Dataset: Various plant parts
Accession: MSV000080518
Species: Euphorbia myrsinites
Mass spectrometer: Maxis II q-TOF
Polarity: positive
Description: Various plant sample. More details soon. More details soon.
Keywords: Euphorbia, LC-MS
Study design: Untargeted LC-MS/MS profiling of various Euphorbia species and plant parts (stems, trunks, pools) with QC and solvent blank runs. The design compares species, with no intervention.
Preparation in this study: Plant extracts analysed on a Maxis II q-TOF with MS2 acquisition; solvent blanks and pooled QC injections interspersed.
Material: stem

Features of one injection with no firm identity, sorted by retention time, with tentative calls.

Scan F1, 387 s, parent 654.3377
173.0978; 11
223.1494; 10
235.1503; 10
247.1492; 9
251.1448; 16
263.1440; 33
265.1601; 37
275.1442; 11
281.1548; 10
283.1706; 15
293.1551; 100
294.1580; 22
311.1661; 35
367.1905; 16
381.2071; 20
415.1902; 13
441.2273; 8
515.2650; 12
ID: Candidate ion formulas, none certain: C33H53NO10P+, score 0.11. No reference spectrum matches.

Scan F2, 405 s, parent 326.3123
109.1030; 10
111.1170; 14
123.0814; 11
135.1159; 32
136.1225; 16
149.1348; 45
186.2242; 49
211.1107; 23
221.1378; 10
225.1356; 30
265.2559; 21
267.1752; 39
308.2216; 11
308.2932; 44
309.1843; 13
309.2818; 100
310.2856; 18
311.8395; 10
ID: Fragments with one fitting formula: 111.1170 C8H15+. No confident formula. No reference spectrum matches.

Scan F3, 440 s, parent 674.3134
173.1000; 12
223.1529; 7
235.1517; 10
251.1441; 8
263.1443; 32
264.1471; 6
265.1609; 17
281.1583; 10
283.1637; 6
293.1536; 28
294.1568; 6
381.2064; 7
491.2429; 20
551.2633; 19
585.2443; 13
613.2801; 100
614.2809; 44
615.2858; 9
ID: No confident formula. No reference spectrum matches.

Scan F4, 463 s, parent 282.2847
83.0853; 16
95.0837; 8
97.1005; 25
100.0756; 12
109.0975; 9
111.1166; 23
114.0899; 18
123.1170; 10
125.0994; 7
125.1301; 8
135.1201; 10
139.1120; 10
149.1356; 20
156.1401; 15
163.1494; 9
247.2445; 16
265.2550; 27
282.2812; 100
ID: No confident formula. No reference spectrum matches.

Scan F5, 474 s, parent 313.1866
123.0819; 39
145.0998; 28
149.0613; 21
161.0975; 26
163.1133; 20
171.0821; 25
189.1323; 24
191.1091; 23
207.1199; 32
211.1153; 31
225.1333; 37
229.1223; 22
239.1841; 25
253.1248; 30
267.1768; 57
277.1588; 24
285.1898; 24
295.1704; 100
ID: Losses from the precursor: CO to 285.1898, C2H2O3 to 239.1841. Fragments with one fitting formula: 123.0819 C8H11O+. No confident formula. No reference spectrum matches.

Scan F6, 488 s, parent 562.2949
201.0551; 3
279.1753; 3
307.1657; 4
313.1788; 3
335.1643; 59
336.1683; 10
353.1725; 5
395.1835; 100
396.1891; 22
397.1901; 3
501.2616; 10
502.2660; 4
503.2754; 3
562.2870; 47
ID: Candidate ion formulas, none certain: C30H45NO7P+, score 0.14. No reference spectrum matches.

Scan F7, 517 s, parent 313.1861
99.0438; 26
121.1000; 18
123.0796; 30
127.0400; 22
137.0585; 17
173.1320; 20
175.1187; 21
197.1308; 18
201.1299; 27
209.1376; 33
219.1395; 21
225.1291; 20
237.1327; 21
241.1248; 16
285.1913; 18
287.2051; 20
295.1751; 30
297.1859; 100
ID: Losses from the precursor: H2O to 295.1751, CO to 285.1913. No confident formula. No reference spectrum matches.

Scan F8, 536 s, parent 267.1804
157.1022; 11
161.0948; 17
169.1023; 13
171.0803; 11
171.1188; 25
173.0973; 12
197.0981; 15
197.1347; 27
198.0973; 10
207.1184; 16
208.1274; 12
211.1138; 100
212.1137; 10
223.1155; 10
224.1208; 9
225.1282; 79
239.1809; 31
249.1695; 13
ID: Losses from the precursor: H2O to 249.1695. Candidate ion formulas, none certain: C16H27OS+, score 0.09. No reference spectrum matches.

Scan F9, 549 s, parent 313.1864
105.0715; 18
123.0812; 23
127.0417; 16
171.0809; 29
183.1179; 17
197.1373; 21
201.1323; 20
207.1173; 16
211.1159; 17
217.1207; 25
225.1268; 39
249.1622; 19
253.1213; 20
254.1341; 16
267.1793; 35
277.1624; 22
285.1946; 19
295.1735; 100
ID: Losses from the precursor: H2O to 295.1735, 2 H2O to 277.1624, CH2O2 to 267.1793. Candidate ion formulas, none certain: C14H25N4O4+, score 0.33. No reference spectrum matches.

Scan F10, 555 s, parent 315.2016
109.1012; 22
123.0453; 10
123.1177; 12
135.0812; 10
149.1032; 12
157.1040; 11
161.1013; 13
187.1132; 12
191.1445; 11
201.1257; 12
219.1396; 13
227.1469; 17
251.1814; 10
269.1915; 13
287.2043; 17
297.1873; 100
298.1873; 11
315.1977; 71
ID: Losses from the precursor: CO to 287.2043. Fragments with one fitting formula: 123.1177 C9H15+. No confident formula. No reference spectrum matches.

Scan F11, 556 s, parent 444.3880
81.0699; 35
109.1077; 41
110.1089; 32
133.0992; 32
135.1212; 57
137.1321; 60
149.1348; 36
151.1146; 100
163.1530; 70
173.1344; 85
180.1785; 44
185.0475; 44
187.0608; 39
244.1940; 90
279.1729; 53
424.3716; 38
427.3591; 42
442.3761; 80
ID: Losses from the precursor: NH3 to 427.3591. No confident formula. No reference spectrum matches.

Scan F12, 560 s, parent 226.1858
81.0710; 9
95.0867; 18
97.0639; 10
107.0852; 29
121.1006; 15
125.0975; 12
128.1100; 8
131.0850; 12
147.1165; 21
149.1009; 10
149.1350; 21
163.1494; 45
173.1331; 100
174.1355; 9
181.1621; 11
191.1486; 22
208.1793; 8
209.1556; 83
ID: Losses from the precursor: H2O + NH3 to 191.1486. No confident formula. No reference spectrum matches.

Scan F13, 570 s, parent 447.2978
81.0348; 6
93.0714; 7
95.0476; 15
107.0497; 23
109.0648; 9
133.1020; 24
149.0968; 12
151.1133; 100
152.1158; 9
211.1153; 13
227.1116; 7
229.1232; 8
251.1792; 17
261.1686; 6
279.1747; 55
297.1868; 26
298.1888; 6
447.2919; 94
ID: Fragments with one fitting formula: 151.1133 C10H15O+, 93.0714 C7H9+. No confident formula. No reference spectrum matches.

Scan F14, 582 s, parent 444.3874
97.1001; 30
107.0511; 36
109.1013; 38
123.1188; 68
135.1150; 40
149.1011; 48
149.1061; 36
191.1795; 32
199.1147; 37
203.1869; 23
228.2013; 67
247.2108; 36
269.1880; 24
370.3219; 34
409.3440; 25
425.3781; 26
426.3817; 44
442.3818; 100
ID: Ion formula probably C29H50NO2+. This scan alone may not settle the call. Much of the strong signal is not assigned to this ion.

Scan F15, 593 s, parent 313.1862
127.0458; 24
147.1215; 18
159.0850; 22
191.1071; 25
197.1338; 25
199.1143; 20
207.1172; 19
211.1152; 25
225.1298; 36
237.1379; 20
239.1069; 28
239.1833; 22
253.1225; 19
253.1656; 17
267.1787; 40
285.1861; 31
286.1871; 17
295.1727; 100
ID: Losses from the precursor: H2O to 295.1727, CH2O2 to 267.1787, C2H4O2 to 253.1656, C2H2O3 to 239.1833. No confident formula. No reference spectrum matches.

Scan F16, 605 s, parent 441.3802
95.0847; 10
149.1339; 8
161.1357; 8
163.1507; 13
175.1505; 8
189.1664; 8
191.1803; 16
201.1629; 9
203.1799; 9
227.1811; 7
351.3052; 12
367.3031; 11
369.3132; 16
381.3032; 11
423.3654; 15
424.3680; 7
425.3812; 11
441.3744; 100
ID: Losses from the precursor: H2O to 423.3654. Fragments with one fitting formula: 149.1339 C11H17+. No confident formula. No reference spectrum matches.

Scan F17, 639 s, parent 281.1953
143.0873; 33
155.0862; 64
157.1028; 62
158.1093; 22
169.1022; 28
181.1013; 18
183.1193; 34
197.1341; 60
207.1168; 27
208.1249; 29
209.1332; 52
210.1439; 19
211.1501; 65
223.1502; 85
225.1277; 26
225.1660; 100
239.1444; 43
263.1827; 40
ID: Losses from the precursor: H2O to 263.1827. No confident formula. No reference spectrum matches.

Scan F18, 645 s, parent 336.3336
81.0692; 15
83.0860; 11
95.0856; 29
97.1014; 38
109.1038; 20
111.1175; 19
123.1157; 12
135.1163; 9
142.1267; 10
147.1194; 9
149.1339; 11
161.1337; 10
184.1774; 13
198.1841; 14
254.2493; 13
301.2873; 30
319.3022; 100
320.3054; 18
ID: Fragments with one fitting formula: 111.1175 C8H15+, 97.1014 C7H13+, 83.0860 C6H11+. No confident formula. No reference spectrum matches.

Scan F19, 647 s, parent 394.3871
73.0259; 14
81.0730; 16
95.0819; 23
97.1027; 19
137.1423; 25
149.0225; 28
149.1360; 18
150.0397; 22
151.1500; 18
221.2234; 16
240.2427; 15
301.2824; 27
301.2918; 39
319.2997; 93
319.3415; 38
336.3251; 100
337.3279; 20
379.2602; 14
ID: Fragments with one fitting formula: 97.1027 C7H13+. No confident formula. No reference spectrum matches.

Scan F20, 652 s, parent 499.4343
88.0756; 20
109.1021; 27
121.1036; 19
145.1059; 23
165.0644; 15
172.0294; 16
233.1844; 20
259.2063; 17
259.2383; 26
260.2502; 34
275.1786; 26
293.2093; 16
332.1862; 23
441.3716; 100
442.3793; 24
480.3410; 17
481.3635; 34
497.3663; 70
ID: Fragments with one fitting formula: 109.1021 C8H13+, 88.0756 C4H10NO+. No confident formula. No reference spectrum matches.

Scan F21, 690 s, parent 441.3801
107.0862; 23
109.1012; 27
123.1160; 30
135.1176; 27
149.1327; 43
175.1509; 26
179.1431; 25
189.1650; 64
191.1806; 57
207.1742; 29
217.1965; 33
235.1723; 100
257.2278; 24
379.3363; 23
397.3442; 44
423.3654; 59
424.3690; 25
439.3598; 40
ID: Losses from the precursor: H2O to 423.3654. Fragments with one fitting formula: 149.1327 C11H17+, 135.1176 C10H15+, 107.0862 C8H11+. No confident formula. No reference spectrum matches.

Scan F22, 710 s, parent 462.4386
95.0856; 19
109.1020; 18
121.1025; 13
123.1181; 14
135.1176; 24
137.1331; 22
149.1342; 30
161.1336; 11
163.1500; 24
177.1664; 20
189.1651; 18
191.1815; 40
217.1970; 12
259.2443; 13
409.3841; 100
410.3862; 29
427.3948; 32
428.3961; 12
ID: Fragments with one fitting formula: 137.1331 C10H17+, 135.1176 C10H15+, 123.1181 C9H15+, 121.1025 C9H13+, 109.1020 C8H13+. No confident formula. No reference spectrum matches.

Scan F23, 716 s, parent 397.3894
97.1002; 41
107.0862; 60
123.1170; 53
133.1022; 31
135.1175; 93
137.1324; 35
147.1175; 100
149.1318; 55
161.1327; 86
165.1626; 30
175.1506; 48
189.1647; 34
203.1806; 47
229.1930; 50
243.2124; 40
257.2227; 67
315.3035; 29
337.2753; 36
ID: Fragments with one fitting formula: 135.1175 C10H15+, 107.0862 C8H11+, 97.1002 C7H13+. No confident formula. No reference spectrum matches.

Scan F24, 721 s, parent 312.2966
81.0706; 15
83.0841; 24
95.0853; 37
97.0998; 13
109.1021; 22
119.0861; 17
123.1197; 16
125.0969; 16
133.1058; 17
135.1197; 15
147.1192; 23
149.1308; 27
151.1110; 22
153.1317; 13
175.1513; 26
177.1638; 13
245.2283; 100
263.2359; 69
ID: Fragments with one fitting formula: 109.1021 C8H13+, 97.0998 C7H13+, 83.0841 C6H11+, 81.0706 C6H9+. No confident formula. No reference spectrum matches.

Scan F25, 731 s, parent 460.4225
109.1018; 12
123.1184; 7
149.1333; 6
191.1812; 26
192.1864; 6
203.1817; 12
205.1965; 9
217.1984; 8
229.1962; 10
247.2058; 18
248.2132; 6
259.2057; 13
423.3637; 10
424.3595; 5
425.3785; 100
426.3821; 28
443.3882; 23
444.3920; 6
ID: Fragments with one fitting formula: 149.1333 C11H17+, 123.1184 C9H15+, 109.1018 C8H13+. No confident formula. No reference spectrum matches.
